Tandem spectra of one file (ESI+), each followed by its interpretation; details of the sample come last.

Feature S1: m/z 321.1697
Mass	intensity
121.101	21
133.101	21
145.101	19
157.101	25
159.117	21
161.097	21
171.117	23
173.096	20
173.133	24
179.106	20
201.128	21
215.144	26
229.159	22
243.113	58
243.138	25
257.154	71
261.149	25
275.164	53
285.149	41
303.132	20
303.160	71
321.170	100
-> Ion C18H25O5+, likely [M+H]+ of C18H24O5; structure open. Elutes at 7.6 min.
Peak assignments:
- m/z 121.101 C9H13+
- m/z 133.101 C10H13+
- m/z 145.101 C11H13+
- m/z 157.101 C12H13+
- m/z 159.117 C12H15+
- m/z 161.097 C11H13O+
- m/z 171.117 C13H15+
- m/z 173.096 C12H13O+
- m/z 173.133 C13H17+
- m/z 179.106 C11H15O2+
- m/z 201.128 C14H17O+
- m/z 215.144 C15H19O+
- m/z 229.159 C16H21O+ (loss of C2H4O4)
- m/z 243.138 C16H19O2+ (loss of C2H6O3)
- m/z 257.154 C17H21O2+ (loss of CH2O2 + H2O)
- m/z 261.149 C16H21O3+ (loss of C2H4O2)
- m/z 275.164 C17H23O3+ (loss of CH2O2)
- m/z 285.149 C18H21O3+ (loss of 2 H2O)
- m/z 303.160 C18H23O4+ (loss of H2O)
- m/z 321.170 precursor

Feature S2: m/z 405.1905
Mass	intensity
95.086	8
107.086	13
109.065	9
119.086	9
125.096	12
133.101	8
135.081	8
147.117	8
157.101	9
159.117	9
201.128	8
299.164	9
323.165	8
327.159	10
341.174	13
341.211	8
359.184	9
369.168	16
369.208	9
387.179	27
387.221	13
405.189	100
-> Ion C22H29O7+, likely [M+H]+ of C22H28O7; structure open. Elutes at 7.6 min.
Peak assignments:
- m/z 95.086 C7H11+
- m/z 107.086 C8H11+
- m/z 109.065 C7H9O+
- m/z 119.086 C9H11+
- m/z 125.096 C8H13O+
- m/z 133.101 C10H13+
- m/z 135.081 C9H11O+
- m/z 147.117 C11H15+
- m/z 157.101 C12H13+
- m/z 159.117 C12H15+
- m/z 201.128 C14H17O+
- m/z 299.164 C19H23O3+
- m/z 323.165 C21H23O3+ (loss of CH6O4)
- m/z 327.159 C20H23O4+ (loss of C2H6O3)
- m/z 341.174 C21H25O4+ (loss of CH2O2 + H2O)
- m/z 359.184 C21H27O5+ (loss of CH2O2)
- m/z 369.168 C22H25O5+ (loss of 2 H2O)
- m/z 387.179 C22H27O6+ (loss of H2O)
- m/z 405.189 precursor

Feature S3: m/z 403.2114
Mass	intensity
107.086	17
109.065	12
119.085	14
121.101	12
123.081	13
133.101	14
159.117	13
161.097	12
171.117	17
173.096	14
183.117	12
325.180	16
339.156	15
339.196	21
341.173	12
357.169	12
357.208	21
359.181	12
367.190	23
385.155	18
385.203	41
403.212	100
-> Ion formula C23H31O6+; adduct and structure open. Elutes at 7.6 min.
Peak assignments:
- m/z 107.086 C8H11+
- m/z 109.065 C7H9O+
- m/z 119.085 C9H11+
- m/z 121.101 C9H13+
- m/z 123.081 C8H11O+
- m/z 133.101 C10H13+
- m/z 159.117 C12H15+
- m/z 161.097 C11H13O+
- m/z 171.117 C13H15+
- m/z 173.096 C12H13O+
- m/z 183.117 C14H15+
- m/z 325.180 C21H25O3+ (loss of C2H6O3)
- m/z 339.196 C22H27O3+ (loss of CH2O2 + H2O)
- m/z 357.169 C21H25O5+ (loss of C2H6O)
- m/z 367.190 C23H27O4+ (loss of 2 H2O)
- m/z 403.212 precursor

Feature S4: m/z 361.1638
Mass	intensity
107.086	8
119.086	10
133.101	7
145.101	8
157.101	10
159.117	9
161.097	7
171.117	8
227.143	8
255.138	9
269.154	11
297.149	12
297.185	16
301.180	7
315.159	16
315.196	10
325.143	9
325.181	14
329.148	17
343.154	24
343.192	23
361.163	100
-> Ion C20H25O6+, likely [M+H]+ of C20H24O6; structure open. Elutes at 7.7 min.
Peak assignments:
- m/z 107.086 C8H11+
- m/z 119.086 C9H11+
- m/z 133.101 C10H13+
- m/z 145.101 C11H13+
- m/z 157.101 C12H13+
- m/z 159.117 C12H15+
- m/z 161.097 C11H13O+
- m/z 171.117 C13H15+
- m/z 227.143 C16H19O+
- m/z 255.138 C17H19O2+
- m/z 269.154 C18H21O2+ (loss of C2H4O4)
- m/z 297.149 C19H21O3+ (loss of CH2O2 + H2O)
- m/z 315.159 C19H23O4+ (loss of CH2O2)
- m/z 325.143 C20H21O4+ (loss of 2 H2O)
- m/z 343.154 C20H23O5+ (loss of H2O)
- m/z 361.163 precursor

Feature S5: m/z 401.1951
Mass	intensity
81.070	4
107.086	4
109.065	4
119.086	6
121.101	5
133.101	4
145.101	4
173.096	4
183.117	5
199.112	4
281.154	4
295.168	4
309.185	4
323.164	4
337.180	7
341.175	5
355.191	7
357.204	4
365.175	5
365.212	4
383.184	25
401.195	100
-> Ion C23H29O6+, likely [M+H]+ of C23H28O6; structure open. Elutes at 7.7 min.
Peak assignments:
- m/z 81.070 C6H9+
- m/z 107.086 C8H11+
- m/z 109.065 C7H9O+
- m/z 119.086 C9H11+
- m/z 121.101 C9H13+
- m/z 133.101 C10H13+
- m/z 145.101 C11H13+
- m/z 173.096 C12H13O+
- m/z 183.117 C14H15+
- m/z 199.112 C14H15O+
- m/z 281.154 C19H21O2+
- m/z 295.168 C20H23O2+
- m/z 309.185 C21H25O2+ (loss of C2H4O4)
- m/z 323.164 C21H23O3+ (loss of C2H6O3)
- m/z 337.180 C22H25O3+ (loss of CH2O2 + H2O)
- m/z 341.175 C21H25O4+ (loss of C2H4O2)
- m/z 355.191 C22H27O4+ (loss of CH2O2)
- m/z 365.175 C23H25O4+ (loss of 2 H2O)
- m/z 401.195 precursor
Candidates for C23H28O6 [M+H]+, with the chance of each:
- CC12CCC(=O)C=C1CC(C(=O)O)C1C3CCC4(CCC(=O)O4)C3(C)CC3OC312, p=0.42
- CC12CC3OC34C(C3CC5(CC(=O)CCC54C)OC3=O)C1CCC21CCC(=O)O1, p=0.10
- CC12CCC(=O)C=C1CC(C(=O)O)C1C2C(=O)CC2(C)C1CCC21CCC(=O)O1, p=0.08
- CC12CCC(=O)C=C1C(O)C1C(=O)OC23CCC2(C)C(CCC24CCC(=O)O4)C13, p=0.06
- something else, p=0.34

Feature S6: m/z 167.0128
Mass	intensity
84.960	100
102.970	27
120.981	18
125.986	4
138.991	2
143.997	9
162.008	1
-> Likely inorganic or metal-containing ion. Elutes at 7.7 min.

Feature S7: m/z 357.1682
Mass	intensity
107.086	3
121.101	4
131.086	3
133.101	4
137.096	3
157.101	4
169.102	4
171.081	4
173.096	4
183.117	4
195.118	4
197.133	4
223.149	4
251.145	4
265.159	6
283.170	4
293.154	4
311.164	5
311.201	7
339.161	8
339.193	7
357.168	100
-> Ion formula C21H25O5+; adduct and structure open. This ion alone may not settle the call. Elutes at 7.8 min.
Peak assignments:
- m/z 107.086 C8H11+
- m/z 121.101 C9H13+
- m/z 131.086 C10H11+
- m/z 133.101 C10H13+
- m/z 137.096 C9H13O+
- m/z 157.101 C12H13+
- m/z 169.102 C13H13+
- m/z 171.081 C12H11O+
- m/z 173.096 C12H13O+
- m/z 183.117 C14H15+
- m/z 195.118 C15H15+
- m/z 197.133 C15H17+
- m/z 223.149 C17H19+
- m/z 265.159 C19H21O+ (loss of C2H4O4)
- m/z 283.170 C19H23O2+ (loss of C2H2O3)
- m/z 293.154 C20H21O2+ (loss of CH2O2 + H2O)
- m/z 311.164 C20H23O3+ (loss of CH2O2)
- m/z 357.168 precursor

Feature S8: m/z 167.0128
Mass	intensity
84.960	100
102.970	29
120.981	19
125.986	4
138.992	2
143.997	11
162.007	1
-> Likely inorganic or metal-containing ion. Elutes at 7.8 min.

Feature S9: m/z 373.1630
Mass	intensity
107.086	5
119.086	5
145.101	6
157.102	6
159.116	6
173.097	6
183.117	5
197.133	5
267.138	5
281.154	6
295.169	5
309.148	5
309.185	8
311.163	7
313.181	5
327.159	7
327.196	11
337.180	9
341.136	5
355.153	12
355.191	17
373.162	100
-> Neutral losses: H2O to 355.153, CH4O to 341.136, CH2O2 + H2O to 309.148. Low-mass fragments fit 159.116 C12H15+, 157.102 C12H13+, 145.101 C11H13+, 119.086 C9H11+, 107.086 C8H11+. No formula scored well. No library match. Elutes at 7.8 min.

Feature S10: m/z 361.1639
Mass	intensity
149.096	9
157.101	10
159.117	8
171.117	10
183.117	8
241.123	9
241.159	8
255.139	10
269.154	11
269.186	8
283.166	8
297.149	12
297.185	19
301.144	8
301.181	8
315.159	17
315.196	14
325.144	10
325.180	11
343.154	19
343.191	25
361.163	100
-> Ion C20H25O6+, likely [M+H]+ of C20H24O6; structure open. Elutes at 7.8 min.
Peak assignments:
- m/z 149.096 C10H13O+
- m/z 157.101 C12H13+
- m/z 159.117 C12H15+
- m/z 171.117 C13H15+
- m/z 183.117 C14H15+
- m/z 241.123 C16H17O2+
- m/z 241.159 C17H21O+
- m/z 255.139 C17H19O2+
- m/z 269.154 C18H21O2+ (loss of C2H4O4)
- m/z 297.149 C19H21O3+ (loss of CH2O2 + H2O)
- m/z 301.144 C18H21O4+ (loss of C2H4O2)
- m/z 315.159 C19H23O4+ (loss of CH2O2)
- m/z 325.144 C20H21O4+ (loss of 2 H2O)
- m/z 343.154 C20H23O5+ (loss of H2O)
- m/z 361.163 precursor

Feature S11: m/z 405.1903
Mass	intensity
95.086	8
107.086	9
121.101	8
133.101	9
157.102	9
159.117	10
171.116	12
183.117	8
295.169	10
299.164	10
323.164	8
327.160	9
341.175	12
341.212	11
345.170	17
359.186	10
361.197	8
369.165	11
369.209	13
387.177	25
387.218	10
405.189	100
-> Best ion formula, uncertain: C22H29O7+. Elutes at 7.9 min.
Peak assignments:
- m/z 95.086 C7H11+
- m/z 107.086 C8H11+
- m/z 121.101 C9H13+
- m/z 133.101 C10H13+
- m/z 157.102 C12H13+
- m/z 159.117 C12H15+
- m/z 171.116 C13H15+
- m/z 183.117 C14H15+
- m/z 295.169 C20H23O2+
- m/z 299.164 C19H23O3+
- m/z 323.164 C21H23O3+ (loss of CH6O4)
- m/z 327.160 C20H23O4+ (loss of C2H6O3)
- m/z 341.175 C21H25O4+ (loss of CH2O2 + H2O)
- m/z 345.170 C20H25O5+ (loss of C2H4O2)
- m/z 359.186 C21H27O5+ (loss of CH2O2)
- m/z 405.189 precursor

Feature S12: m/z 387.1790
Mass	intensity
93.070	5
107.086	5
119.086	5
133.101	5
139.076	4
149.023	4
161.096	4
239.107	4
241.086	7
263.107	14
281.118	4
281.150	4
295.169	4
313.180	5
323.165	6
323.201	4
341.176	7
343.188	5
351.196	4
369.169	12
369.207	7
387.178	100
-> Ion formula C22H27O6+; adduct and structure open. This scan alone may not settle the call. Elutes at 7.9 min.
Peak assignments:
- m/z 93.070 C7H9+
- m/z 107.086 C8H11+
- m/z 119.086 C9H11+
- m/z 133.101 C10H13+
- m/z 139.076 C8H11O2+
- m/z 149.023 C8H5O3+
- m/z 161.096 C11H13O+
- m/z 239.107 C16H15O2+
- m/z 241.086 C15H13O3+
- m/z 281.118 C18H17O3+
- m/z 295.169 C20H23O2+ (loss of C2H4O4)
- m/z 313.180 C20H25O3+ (loss of C2H2O3)
- m/z 323.165 C21H23O3+ (loss of CH2O2 + H2O)
- m/z 341.176 C21H25O4+ (loss of CH2O2)
- m/z 369.169 C22H25O5+ (loss of H2O)
- m/z 387.178 precursor

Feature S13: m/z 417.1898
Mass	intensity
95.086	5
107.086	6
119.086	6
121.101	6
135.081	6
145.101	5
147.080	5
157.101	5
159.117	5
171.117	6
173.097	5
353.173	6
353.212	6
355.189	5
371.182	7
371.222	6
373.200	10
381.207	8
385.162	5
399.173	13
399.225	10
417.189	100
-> Ion formula C23H29O7+; adduct and structure open. This scan alone may not settle the call. Elutes at 7.9 min.
Peak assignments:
- m/z 95.086 C7H11+
- m/z 107.086 C8H11+
- m/z 119.086 C9H11+
- m/z 121.101 C9H13+
- m/z 135.081 C9H11O+
- m/z 145.101 C11H13+
- m/z 147.080 C10H11O+
- m/z 157.101 C12H13+
- m/z 159.117 C12H15+
- m/z 171.117 C13H15+
- m/z 173.097 C12H13O+
- m/z 353.173 C22H25O4+ (loss of CH2O2 + H2O)
- m/z 355.189 C22H27O4+ (loss of CH2O3)
- m/z 373.200 C22H29O5+ (loss of CO2)
- m/z 417.189 precursor

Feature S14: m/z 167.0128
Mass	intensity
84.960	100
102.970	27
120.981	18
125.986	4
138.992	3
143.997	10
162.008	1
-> Likely inorganic or metal-containing ion. Elutes at 7.9 min.

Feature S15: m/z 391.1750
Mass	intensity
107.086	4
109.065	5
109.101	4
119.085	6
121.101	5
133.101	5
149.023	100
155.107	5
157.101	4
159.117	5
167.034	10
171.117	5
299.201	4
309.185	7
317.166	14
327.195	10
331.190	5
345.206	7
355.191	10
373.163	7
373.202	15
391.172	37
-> Ion C21H27O7+, likely [M+H]+ of C21H26O7; structure open. Elutes at 7.9 min.
Peak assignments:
- m/z 107.086 C8H11+
- m/z 109.065 C7H9O+
- m/z 109.101 C8H13+
- m/z 119.085 C9H11+
- m/z 121.101 C9H13+
- m/z 133.101 C10H13+
- m/z 149.023 C8H5O3+
- m/z 155.107 C9H15O2+
- m/z 157.101 C12H13+
- m/z 159.117 C12H15+
- m/z 167.034 C8H7O4+
- m/z 171.117 C13H15+
- m/z 391.172 precursor

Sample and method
Source given for the study: environmental samples
Instrument: Q Exactive
Study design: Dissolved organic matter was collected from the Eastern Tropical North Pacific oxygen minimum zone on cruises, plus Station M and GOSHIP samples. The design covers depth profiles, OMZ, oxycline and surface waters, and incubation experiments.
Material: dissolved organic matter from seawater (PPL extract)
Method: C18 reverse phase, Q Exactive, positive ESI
Extract: solid phase extraction (PPL), methanol
Setting: oxycline
Dataset: Lab ETNP 2017 and 2018
